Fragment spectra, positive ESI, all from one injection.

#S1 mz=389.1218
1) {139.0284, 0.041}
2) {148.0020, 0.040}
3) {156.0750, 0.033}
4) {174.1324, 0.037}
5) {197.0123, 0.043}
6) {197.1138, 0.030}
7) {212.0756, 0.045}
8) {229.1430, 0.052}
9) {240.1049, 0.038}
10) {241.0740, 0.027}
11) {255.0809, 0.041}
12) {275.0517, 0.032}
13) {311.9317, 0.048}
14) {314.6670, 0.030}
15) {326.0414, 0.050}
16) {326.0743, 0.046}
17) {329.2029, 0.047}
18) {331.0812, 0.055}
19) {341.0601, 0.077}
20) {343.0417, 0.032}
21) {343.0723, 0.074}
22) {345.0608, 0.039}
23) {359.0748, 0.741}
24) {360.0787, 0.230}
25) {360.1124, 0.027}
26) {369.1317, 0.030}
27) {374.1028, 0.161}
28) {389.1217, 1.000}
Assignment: Likely formula C20H20O8 ([M+H]+, ion C20H21O8+). It comes off at 265 s.
Peak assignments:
389.1217 C20H21O8+ precursor
359.0748 C18H15O8+ (C2H6 lost)
345.0608 C17H13O8+ (C3H8 lost)
331.0812 C17H15O7+ (C3H6O lost)
275.0517 C14H11O6+
255.0809 C19H11O+

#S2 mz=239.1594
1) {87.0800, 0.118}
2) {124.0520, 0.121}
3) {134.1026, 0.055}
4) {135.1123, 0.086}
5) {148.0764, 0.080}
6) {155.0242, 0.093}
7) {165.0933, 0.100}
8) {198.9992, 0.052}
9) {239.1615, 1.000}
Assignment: Best ion formula, uncertain: C12H24NaO3+. This ion alone may not settle the call. It comes off at 260 s.

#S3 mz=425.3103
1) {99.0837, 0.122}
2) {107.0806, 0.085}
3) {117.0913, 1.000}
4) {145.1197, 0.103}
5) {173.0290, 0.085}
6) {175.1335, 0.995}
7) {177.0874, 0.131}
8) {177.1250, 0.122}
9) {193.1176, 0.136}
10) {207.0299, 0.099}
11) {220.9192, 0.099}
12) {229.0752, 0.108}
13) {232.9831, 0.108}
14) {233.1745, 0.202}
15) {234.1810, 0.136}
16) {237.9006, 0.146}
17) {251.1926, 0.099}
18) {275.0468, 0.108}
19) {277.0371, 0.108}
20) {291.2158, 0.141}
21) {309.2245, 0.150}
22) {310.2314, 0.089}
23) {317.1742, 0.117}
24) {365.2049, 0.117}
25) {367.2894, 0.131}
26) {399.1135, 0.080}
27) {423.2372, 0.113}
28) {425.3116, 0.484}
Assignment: [M+H]+ of C21H44O8, probably PPG (7), CC(O)COC(C)COC(C)COC(C)COC(C)COC(C)COC(C)CO. It comes off at 256 s.
Peak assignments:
425.3116 C21H45O8+ precursor
309.2245 C15H33O6+
291.2158 C15H31O5+
233.1745 C12H25O4+
177.1250 C12H17O+
175.1335 C9H19O3+
173.0290 C3H9O8+
117.0913 C6H13O2+
Candidates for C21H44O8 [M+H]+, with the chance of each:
PPG (7), CC(O)COC(C)COC(C)COC(C)COC(C)COC(C)COC(C)CO: 0.83
something else: 0.17

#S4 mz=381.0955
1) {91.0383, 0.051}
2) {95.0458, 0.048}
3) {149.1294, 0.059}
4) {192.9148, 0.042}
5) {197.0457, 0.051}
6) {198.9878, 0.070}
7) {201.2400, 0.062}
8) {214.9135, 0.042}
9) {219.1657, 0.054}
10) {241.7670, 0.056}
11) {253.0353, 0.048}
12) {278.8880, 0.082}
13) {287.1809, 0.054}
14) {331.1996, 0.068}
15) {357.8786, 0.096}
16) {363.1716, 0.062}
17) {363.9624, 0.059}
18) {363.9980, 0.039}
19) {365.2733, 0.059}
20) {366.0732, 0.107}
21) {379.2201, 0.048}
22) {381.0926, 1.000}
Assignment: Best ion formula, uncertain: C19H18NaO7+. A better scan would help confirm this. It comes off at 244 s.

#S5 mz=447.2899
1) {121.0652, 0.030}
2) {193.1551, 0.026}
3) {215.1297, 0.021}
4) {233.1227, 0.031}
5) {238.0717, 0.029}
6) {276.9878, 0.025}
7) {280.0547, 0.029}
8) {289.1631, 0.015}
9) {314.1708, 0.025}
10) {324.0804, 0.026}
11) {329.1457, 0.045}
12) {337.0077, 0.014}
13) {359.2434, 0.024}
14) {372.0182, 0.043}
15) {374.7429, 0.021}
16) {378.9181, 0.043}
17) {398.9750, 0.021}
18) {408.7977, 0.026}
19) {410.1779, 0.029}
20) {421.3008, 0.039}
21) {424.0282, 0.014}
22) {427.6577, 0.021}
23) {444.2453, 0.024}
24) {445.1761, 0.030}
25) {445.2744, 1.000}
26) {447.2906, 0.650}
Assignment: Best ion formula, uncertain: C21H44NaO8+. This ion alone may not settle the call. It comes off at 261 s.

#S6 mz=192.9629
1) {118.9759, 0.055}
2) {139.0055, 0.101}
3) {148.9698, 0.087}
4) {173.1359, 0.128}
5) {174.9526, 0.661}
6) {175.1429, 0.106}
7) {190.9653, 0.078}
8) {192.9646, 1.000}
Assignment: Best ion formula, uncertain: C7H5Cl2O2+. The selected precursor is its M+2 isotope peak. It comes off at 238 s.

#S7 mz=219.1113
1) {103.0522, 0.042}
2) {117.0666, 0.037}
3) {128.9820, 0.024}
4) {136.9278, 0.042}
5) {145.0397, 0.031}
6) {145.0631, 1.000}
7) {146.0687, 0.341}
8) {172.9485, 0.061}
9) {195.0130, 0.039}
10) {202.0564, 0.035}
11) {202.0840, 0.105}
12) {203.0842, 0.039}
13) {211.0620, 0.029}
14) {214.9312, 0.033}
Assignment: Likely formula C12H14N2O2 ([M+H]+, ion C12H15N2O2+). A better scan would help confirm this. It comes off at 251 s.
Peak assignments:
202.0840 C12H12NO2+ (NH3 lost)
145.0631 C10H9O+ (C2H6N2O lost)
Candidates, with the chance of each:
CNC(=O)Oc1cccc2ccccc12 as [M+NH4]+: 0.08
Phenylpiracetam, NC(=O)CN1CC(c2ccccc2)CC1=O as [M+H]+: 0.03
something else: 0.89

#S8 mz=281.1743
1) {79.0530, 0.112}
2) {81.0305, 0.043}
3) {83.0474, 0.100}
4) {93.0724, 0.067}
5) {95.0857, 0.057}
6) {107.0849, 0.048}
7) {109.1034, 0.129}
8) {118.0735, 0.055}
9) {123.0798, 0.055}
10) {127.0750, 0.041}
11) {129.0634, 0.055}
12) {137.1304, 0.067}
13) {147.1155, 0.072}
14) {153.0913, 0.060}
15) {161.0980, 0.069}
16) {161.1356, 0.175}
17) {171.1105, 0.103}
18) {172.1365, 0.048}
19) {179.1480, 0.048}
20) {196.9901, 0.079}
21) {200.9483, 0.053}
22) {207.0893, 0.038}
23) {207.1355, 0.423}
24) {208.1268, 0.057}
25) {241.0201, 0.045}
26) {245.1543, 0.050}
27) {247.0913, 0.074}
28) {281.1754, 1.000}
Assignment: Likely formula C16H24O4 ([M+H]+, ion C16H25O4+). It comes off at 268 s.

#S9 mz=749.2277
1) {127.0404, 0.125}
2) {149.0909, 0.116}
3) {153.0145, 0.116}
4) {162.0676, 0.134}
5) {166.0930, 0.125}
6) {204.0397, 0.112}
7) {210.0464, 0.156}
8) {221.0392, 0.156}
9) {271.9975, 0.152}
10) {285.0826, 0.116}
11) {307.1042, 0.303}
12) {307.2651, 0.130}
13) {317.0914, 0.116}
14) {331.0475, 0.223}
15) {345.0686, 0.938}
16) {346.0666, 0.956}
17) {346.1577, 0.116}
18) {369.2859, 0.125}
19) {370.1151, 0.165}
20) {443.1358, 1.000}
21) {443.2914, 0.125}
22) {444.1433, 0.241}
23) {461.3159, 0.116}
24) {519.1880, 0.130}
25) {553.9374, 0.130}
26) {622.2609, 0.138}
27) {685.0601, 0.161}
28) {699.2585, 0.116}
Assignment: Best ion formula, uncertain: C33H42NaO18+. A better scan would help confirm this. It comes off at 262 s.
Peak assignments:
307.1042 C12H19O9+
285.0826 C9H17O10+
153.0145 C5H6NaO4+

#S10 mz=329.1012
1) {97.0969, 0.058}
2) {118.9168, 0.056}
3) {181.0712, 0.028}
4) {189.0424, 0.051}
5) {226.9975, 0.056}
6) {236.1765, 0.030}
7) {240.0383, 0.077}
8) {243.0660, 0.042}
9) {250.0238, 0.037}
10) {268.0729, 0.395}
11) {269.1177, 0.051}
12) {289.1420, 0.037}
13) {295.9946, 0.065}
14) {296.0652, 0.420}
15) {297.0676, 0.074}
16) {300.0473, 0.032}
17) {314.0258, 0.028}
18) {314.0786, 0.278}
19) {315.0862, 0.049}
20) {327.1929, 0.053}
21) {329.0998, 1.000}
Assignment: Likely formula C18H16O6 ([M+H]+, ion C18H17O6+). It comes off at 267 s.
Peak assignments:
329.0998 C18H17O6+ precursor
315.0862 C17H15O6+ (CH2 lost)
243.0660 C14H11O4+ (C4H6O2 lost)
Candidates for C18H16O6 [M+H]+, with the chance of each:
COc1cc(-c2cc(=O)c3c(O)c(O)c(OC)cc3o2)ccc1C: 0.09
Alnustin, COc1cc2oc(-c3ccccc3)c(OC)c(=O)c2c(O)c1OC: 0.08
COc1cc(OC)c2c(=O)c(O)c(-c3ccccc3)oc2c1OC: 0.08
4-(4-hydroxyphenyl)-5,6,7-trimethoxychromen-2-one, COc1cc2oc(=O)cc(-c3ccc(O)cc3)c2c(OC)c1OC: 0.03
something else: 0.72

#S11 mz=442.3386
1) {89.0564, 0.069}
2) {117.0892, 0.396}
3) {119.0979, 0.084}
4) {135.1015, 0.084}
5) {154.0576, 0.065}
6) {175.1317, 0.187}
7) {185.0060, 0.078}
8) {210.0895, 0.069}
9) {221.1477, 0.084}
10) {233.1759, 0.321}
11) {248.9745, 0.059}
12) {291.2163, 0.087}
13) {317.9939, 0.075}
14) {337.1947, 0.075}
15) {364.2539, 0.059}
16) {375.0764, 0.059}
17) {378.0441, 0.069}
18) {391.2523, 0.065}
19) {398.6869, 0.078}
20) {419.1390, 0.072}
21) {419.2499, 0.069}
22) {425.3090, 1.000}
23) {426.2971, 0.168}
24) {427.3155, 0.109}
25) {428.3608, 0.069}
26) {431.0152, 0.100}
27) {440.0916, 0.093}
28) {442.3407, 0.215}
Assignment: Best ion formula, uncertain: C21H48NO8+. A better scan would help confirm this. It comes off at 253 s.
Peak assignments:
442.3407 C21H48NO8+ precursor
425.3090 C21H45O8+ (NH3 lost)
175.1317 C9H19O3+
135.1015 C6H15O3+
117.0892 C6H13O2+

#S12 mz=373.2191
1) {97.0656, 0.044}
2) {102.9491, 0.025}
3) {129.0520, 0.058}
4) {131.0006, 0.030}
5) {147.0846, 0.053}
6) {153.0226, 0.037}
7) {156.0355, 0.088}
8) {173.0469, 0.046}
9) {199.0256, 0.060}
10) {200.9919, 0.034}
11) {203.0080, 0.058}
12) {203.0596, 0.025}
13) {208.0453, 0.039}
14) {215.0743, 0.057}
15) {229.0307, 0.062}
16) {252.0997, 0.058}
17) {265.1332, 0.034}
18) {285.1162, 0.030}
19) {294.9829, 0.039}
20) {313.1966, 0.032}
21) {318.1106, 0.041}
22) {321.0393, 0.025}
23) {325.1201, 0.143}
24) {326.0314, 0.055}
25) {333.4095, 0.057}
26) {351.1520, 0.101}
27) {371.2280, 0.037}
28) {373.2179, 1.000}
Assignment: Mass differences fit C2H4O2 to 313.1966. Low-mass fragments fit 97.0656 C6H9O+. It comes off at 254 s.

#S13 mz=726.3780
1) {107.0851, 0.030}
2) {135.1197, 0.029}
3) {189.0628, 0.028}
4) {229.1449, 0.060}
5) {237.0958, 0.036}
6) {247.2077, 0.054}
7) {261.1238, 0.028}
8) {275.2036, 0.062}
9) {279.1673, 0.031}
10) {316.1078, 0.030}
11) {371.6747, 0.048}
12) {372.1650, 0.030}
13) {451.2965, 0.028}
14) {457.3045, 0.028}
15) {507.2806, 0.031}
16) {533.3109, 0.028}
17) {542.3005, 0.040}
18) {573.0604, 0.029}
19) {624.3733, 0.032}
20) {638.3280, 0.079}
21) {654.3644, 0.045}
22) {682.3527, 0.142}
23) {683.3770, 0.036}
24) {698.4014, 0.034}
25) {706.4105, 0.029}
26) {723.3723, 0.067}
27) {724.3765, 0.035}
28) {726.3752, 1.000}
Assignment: Likely formula C34H53N7O9 ([M+Na]+, ion C34H53N7NaO9+). A better scan would help confirm this. It comes off at 269 s.
Peak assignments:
726.3752 C34H53N7NaO9+ precursor
683.3770 C33H52N6NaO8+ (HNCO lost)
229.1449 C13H17N4+
107.0851 C8H11+

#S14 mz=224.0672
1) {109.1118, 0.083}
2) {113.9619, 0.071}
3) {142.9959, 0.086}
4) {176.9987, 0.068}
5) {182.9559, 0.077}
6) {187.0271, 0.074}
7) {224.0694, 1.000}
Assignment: Ion formula C12H11NNaO2+; adduct and structure open. This ion alone may not settle the call. It comes off at 250 s.

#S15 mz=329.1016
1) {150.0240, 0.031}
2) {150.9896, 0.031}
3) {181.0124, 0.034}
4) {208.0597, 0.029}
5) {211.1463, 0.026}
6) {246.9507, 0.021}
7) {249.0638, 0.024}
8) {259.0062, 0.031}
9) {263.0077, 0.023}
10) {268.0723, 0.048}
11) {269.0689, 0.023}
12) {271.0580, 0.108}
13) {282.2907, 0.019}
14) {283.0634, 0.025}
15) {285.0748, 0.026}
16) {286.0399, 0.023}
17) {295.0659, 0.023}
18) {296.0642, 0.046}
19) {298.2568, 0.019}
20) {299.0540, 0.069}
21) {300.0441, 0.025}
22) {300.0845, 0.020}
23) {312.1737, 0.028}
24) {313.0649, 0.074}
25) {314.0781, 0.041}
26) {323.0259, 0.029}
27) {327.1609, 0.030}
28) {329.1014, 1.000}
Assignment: Likely formula C18H16O6 ([M+H]+, ion C18H17O6+). It comes off at 246 s.

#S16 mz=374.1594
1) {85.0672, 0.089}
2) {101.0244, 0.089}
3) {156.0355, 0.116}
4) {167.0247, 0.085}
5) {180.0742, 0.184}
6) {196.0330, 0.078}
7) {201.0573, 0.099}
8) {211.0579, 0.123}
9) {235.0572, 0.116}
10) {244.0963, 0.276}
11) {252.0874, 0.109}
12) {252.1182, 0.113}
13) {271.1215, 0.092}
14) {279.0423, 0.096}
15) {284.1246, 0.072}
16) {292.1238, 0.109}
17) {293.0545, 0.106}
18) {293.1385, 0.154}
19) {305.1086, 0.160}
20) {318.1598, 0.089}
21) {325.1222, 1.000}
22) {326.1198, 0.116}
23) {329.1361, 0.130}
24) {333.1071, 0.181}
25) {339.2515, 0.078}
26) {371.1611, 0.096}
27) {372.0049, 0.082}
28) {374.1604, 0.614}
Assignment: Mass differences fit CH3NO to 329.1361. It comes off at 258 s.

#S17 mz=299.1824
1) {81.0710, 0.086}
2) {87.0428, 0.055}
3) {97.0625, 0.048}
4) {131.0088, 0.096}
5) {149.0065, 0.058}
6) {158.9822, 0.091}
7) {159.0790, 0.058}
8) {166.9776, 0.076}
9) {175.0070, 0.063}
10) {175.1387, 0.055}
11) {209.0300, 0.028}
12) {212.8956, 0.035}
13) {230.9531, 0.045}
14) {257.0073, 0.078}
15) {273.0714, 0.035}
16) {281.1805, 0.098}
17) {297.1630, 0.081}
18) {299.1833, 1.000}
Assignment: Best ion formula, uncertain: C16H27O5+. A better scan would help confirm this. It comes off at 240 s.

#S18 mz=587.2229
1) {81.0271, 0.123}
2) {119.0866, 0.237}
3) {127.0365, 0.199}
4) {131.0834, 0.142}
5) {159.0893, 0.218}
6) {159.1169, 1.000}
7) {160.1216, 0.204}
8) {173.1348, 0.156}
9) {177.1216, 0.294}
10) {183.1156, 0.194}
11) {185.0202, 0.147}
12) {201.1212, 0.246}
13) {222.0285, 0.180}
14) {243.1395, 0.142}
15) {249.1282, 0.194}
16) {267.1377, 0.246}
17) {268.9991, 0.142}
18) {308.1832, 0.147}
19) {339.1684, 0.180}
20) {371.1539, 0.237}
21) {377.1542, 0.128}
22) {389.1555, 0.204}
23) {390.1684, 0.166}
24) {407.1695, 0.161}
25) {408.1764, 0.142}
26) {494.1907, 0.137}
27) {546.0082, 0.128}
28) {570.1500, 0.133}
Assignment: Ranked ion formulas (unconfirmed): C29H35N2O11+, score 0.10. Low-mass fragments fit 159.1169 C12H15+. It comes off at 249 s.

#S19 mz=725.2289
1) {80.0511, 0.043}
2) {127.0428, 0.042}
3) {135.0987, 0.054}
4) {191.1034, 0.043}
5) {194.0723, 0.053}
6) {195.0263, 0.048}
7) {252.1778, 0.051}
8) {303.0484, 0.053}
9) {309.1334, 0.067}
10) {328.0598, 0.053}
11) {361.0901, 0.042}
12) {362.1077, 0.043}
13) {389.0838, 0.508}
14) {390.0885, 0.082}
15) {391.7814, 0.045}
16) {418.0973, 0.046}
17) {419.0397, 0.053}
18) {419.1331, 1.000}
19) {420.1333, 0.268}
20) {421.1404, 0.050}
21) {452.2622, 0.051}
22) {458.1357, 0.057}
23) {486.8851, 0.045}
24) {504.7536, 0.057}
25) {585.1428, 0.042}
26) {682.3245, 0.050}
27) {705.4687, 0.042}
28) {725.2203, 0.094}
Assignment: Likely formula C33H40O18 ([M+H]+, ion C33H41O18+). It comes off at 246 s.
Peak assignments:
725.2203 C33H41O18+ precursor
585.1428 C25H29O16+
419.1331 C21H23O9+
389.0838 C19H17O9+
361.0901 C18H17O8+
309.1334 C16H21O6+
303.0484 C15H11O7+
195.0263 C9H7O5+
Candidates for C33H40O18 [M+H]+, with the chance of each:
Natsudaidain 3-(4-O-3-hydroxy-3-methylglutaroylglucoside), COc1ccc(-c2oc3c(OC)c(OC)c(OC)c(OC)c3c(=O)c2OC2OC(CO)C(OC(=O)CC(C)(O)CC(=O)O)C(O)C2O)cc1OC: 0.14
COc1ccc(-c2oc3c(OC)c(OC)c(OC)c(OC)c3c(=O)c2OC2OC(COC(=O)CC(C)(O)CC(=O)O)C(O)C(O)C2O)cc1OC: 0.14
something else: 0.72

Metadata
Organism: Citrus sinensis
MS platform: maXis 4G
Material: leaf
Extract: ethanol (100%)
Data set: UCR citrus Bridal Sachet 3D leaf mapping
